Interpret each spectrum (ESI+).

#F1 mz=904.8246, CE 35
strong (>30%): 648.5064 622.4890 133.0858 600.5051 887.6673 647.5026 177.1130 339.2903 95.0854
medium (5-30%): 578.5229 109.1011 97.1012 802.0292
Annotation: Composition C57H108NO6+; not identified further. What was isolated is the M+2 isotope of that ion. The spectrum may be mixed. Elutes at 12.3 min.

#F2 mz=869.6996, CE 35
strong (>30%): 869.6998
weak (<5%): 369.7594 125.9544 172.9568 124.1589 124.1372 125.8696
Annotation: Composition C53H98KO6+; not identified further. This ion alone may not settle the call. Elutes at 12.4 min.

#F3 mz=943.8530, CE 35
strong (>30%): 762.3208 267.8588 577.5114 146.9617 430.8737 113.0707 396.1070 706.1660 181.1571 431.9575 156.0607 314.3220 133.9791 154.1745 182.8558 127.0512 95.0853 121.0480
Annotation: Ion formula probably C60H112NO6+. What was isolated is the M+1 isotope of that ion. Elutes at 12.5 min.

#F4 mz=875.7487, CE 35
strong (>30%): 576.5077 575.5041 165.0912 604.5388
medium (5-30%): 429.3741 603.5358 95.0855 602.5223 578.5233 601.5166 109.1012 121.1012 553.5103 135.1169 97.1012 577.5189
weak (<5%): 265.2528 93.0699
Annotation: Small ions: 165.0912 C10H13O2+, 135.1169 C10H15+, 121.1012 C9H13+, 109.1012 C8H13+, 97.1012 C7H13+, 95.0855 C7H11+. Elutes at 12.3 min.

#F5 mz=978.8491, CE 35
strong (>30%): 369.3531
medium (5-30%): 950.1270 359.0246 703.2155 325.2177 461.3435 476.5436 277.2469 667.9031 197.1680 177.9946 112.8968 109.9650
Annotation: Ion formula probably C63H112NO6+. Elutes at 12.3 min.

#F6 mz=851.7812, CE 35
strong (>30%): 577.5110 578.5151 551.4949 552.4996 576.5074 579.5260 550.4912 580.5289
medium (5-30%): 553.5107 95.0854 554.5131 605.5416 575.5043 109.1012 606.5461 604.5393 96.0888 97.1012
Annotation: Ion formula probably C52H103N2O6+. This ion alone may not settle the call. Elutes at 12.5 min.

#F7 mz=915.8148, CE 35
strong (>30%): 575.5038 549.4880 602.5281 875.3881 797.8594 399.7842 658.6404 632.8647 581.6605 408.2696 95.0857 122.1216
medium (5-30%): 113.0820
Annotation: Ion formula probably C57H107N2O6+. This ion alone may not settle the call. Elutes at 12.5 min.

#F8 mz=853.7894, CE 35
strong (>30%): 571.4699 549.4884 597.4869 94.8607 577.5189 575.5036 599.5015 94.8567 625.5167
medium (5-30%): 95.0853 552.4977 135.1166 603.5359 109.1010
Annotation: Small ions: 135.1166 C10H15+, 109.1010 C8H13+, 95.0853 C7H11+. The spectrum may be mixed. Elutes at 12.4 min.

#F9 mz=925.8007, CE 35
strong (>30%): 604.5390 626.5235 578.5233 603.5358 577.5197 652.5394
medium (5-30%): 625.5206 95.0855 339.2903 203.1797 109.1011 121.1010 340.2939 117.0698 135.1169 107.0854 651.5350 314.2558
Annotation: Small ions: 135.1169 C10H15+, 121.1010 C9H13+, 117.0698 C9H9+, 109.1011 C8H13+, 107.0854 C8H11+, 95.0855 C7H11+. Elutes at 12.5 min.

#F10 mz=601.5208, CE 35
strong (>30%): 601.5195 [C39H69O4+ (precursor)] 89.0596
medium (5-30%): 133.0859 81.0698 [C6H9+] 95.0855 [C7H11+] 177.1121 416.2589 109.1012 [C8H13+] 415.2557 97.1011 [C7H13+] 121.1011 [C9H13+] 93.0697 [C7H9+] 78.9696 87.0441 [C4H7O2+] 151.1874
weak (<5%): 236.8702 174.9607 234.9022
Annotation: Ion formula probably C39H69O4+. The spectrum may be mixed. Elutes at 12.5 min.

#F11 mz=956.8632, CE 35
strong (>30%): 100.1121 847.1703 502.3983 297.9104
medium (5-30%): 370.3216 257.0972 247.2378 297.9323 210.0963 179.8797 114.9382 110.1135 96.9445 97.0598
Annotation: Ion formula probably C61H114NO6+. Elutes at 12.5 min.

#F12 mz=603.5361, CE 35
strong (>30%): 603.5349 [C39H71O4+ (precursor)]
medium (5-30%): 81.0699 [C6H9+] 265.2529 [C18H33O+] 95.0854 [C7H11+] 109.1010 [C8H13+] 83.0855 [C6H11+] 121.1015 [C9H13+] 97.1012 [C7H13+] 135.1168 [C10H15+]
weak (<5%): 197.1277 89.0594 107.0858 [C8H11+] 167.0172 315.7884 567.0763 274.1871 233.1138 79.0565
Annotation: Ion formula probably C39H71O4+. Elutes at 12.4 min.

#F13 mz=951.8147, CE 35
strong (>30%): 604.5389 652.5397 [C38H72N2O6+•] 603.5356 [C39H71O4+]
medium (5-30%): 651.5349 [C43H71O4+] 95.0855 [C7H11+] 646.5427 648.1238 454.0308 647.0825 406.9666 397.4569 327.9200 135.1171 [C10H15+] 382.6845 161.8286 109.1014 [C8H13+] 102.1352 97.0725
Annotation: Ion formula probably C60H107N2O6+. This ion alone may not settle the call. Elutes at 12.5 min.

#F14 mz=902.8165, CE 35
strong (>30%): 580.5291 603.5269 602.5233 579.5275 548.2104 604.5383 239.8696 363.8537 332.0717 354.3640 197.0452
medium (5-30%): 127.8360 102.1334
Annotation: Composition C57H108NO6+; not identified further. Elutes at 12.4 min.

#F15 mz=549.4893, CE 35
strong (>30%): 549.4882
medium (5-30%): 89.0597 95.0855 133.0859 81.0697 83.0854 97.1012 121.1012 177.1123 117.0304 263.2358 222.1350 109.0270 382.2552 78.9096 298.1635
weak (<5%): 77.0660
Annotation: Small ions: 121.1012 C9H13+, 97.1012 C7H13+, 95.0855 C7H11+, 89.0597 C4H9O2+, 83.0854 C6H11+, 81.0697 C6H9+. Elutes at 12.4 min.

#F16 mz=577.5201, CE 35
strong (>30%): 89.0596 133.0860 577.5190 [C37H69O4+ (precursor)]
medium (5-30%): 177.1123 85.1011 [C6H13+] 560.3878 73.0284 [C3H5O2+] 87.0441 [C4H7O2+] 102.0675 117.0907 [C6H13O2+] 453.3900 199.1250 529.0673 73.0646 [C4H9O+] 298.9673 522.7967 489.9626
Annotation: Composition C37H69O4+; not identified further. Class: Glycerolipids. A better scan would help confirm this. Elutes at 12.4 min.

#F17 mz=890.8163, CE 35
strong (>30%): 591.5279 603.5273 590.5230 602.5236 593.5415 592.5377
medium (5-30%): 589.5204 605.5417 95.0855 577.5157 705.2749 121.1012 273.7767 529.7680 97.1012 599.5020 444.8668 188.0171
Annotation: Composition C56H108NO6+; not identified further. Elutes at 12.6 min.

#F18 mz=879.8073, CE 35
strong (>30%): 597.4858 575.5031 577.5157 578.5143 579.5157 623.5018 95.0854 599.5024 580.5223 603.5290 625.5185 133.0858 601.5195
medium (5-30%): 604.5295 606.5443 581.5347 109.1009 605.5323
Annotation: Small ions: 109.1009 C8H13+, 95.0854 C7H11+. The spectrum may be mixed. Elutes at 12.5 min.

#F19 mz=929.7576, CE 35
strong (>30%): 929.7574 [C59H102NaO6+ (precursor)]
medium (5-30%): 647.5017
weak (<5%): 625.5178 603.5354 [C39H71O4+] 95.0854 [C7H11+] 339.2899 [C21H39O3+] 121.1011 [C9H13+] 673.5167 [C43H70NaO4+] 109.1009 [C8H13+] 262.2532
Annotation: Ion formula probably C59H102NaO6+. Elutes at 12.3 min.

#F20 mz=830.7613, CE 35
strong (>30%): 573.4880 [C37H65O4+] 547.4727 [C35H63O4+]
medium (5-30%): 95.0853 [C7H11+] 240.2688 [C16H34N+]
weak (<5%): 121.1011 [C9H13+] 575.5051 [C37H67O4+] 263.2370 [C18H31O+] 135.1165 123.1167 109.1011 93.0698 818.8182 549.4875 165.1185 107.0853 373.3801
Annotation: Ion formula probably C53H100NO5+. Elutes at 12.6 min.

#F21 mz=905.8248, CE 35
strong (>30%): 623.5017 [C36H67N2O6+] 601.5196 603.5316 [C34H71N2O6+] 605.5339 604.5305 [C38H70NO4+] 625.5179 606.5400
medium (5-30%): 607.5490 95.0854 [C7H11+] 109.1010 [C8H13+] 121.1011 [C9H13+] 135.1168 [C10H15+] 265.2529 [C18H33O+] 608.5499
Annotation: Ion formula probably C56H109N2O6+. This ion alone may not settle the call. The spectrum may be mixed. Elutes at 12.5 min.

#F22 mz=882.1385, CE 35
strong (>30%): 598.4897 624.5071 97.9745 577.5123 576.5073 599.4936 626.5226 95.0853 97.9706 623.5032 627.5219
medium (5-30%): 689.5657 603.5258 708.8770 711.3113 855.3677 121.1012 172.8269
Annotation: Small ions: 121.1012 C9H13+, 95.0853 C7H11+. Elutes at 12.4 min.

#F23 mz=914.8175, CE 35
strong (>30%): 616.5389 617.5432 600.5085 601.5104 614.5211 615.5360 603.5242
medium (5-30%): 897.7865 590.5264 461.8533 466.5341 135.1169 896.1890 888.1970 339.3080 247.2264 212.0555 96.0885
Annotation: Composition C58H108NO6+; not identified further. Elutes at 12.3 min.

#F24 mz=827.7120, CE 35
strong (>30%): 827.7109 [C51H96NaO6+ (precursor)]
weak (<5%): 571.4708 [C35H64NaO4+] 549.4891 [C35H65O4+] 91.9699 523.4734 [C33H63O4+] 577.5206 [C37H69O4+] 599.5012 [C37H68NaO4+] 545.4547 553.5034 95.0853 [C7H11+] 91.9663 552.4999 526.4841 551.4959 123.1169 [C9H15+] 109.1011 [C8H13+]
Annotation: C51H96NaO6+; most likely C51H96O6 as [M+Na]+. No structure assigned. Class: Glycerolipids. Elutes at 12.4 min.

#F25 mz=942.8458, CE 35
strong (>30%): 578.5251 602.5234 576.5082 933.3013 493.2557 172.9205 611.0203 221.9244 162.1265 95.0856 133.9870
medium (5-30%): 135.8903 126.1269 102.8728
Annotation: Ion formula probably C60H112NO6+. A better scan would help confirm this. Elutes at 12.5 min.

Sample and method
Organism or sample type: Homo sapiens
Mass spectrometer: Obitrap ID-X Tribrid
Run details: clinical group: deceased body donor; method: reversed-phase C18, positive ESI, lipidomics; decomposition stage: Fresh; time: 2-10 days (fresh, pre-placement); material: tibial bone
Study: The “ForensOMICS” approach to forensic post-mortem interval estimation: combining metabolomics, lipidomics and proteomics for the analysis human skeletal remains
